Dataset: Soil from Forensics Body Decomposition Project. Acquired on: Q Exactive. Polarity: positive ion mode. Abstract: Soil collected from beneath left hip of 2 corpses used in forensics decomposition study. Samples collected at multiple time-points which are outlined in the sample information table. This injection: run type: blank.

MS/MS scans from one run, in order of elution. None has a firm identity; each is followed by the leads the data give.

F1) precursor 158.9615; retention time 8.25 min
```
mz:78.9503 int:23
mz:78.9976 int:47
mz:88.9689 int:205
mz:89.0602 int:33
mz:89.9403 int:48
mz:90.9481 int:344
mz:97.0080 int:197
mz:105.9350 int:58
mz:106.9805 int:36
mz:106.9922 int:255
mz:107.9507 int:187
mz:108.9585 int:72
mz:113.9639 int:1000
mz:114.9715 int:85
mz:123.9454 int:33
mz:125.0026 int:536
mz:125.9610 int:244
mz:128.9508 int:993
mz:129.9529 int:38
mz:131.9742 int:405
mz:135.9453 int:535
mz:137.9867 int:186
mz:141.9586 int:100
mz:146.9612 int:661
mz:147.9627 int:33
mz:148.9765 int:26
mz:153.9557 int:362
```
Reads as inorganic or metal-containing ion.

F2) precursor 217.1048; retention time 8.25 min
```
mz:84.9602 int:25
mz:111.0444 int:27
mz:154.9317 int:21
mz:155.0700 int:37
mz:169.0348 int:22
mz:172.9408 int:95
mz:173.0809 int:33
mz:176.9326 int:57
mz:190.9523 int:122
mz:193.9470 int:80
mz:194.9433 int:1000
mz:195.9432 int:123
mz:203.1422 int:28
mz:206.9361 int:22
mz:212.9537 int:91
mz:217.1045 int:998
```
Reads as inorganic or metal-containing ion. A better scan would help confirm this.

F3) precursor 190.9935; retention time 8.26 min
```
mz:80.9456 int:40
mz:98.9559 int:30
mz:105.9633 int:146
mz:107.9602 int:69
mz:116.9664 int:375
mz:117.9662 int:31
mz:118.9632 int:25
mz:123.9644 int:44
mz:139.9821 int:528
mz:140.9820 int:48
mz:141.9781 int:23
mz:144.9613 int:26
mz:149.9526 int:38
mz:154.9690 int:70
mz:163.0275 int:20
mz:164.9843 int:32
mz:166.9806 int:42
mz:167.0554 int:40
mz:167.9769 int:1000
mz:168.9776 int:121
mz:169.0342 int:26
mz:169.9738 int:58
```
Reads as inorganic or metal-containing ion.

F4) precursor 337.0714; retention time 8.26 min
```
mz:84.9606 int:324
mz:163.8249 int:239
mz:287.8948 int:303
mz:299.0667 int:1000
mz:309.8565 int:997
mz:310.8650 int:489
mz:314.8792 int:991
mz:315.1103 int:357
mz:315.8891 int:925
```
Reads as inorganic or metal-containing ion.

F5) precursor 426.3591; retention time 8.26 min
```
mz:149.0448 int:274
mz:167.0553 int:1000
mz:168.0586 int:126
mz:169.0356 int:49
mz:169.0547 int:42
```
Reads as siloxane background ion.

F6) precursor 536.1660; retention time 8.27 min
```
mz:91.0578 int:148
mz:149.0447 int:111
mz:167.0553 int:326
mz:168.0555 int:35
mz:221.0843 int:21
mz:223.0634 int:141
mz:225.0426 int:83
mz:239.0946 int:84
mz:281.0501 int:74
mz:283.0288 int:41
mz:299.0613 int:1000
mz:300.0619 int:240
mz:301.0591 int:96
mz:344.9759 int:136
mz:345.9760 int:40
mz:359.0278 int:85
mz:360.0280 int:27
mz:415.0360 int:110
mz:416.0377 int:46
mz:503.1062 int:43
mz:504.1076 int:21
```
Reads as siloxane background ion.

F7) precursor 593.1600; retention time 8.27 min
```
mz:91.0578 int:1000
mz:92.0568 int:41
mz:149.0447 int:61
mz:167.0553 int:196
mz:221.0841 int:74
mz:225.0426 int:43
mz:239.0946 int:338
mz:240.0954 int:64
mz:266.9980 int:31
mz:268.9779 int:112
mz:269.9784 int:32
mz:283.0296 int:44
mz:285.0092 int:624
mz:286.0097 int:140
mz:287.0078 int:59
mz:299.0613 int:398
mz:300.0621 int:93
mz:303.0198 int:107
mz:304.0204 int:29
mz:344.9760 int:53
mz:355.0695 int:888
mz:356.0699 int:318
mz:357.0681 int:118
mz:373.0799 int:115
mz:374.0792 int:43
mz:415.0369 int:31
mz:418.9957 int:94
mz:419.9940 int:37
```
Reads as siloxane background ion.

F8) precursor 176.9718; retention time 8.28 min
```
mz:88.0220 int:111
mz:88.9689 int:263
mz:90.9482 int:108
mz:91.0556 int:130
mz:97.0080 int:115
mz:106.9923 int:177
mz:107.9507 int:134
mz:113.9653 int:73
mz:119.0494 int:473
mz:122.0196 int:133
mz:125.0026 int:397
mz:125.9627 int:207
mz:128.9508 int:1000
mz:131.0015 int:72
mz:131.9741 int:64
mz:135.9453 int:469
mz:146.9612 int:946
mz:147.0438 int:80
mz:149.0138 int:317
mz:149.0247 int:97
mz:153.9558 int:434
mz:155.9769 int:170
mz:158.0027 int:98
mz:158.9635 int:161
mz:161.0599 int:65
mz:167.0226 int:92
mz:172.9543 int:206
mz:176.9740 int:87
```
Reads as inorganic or metal-containing ion.
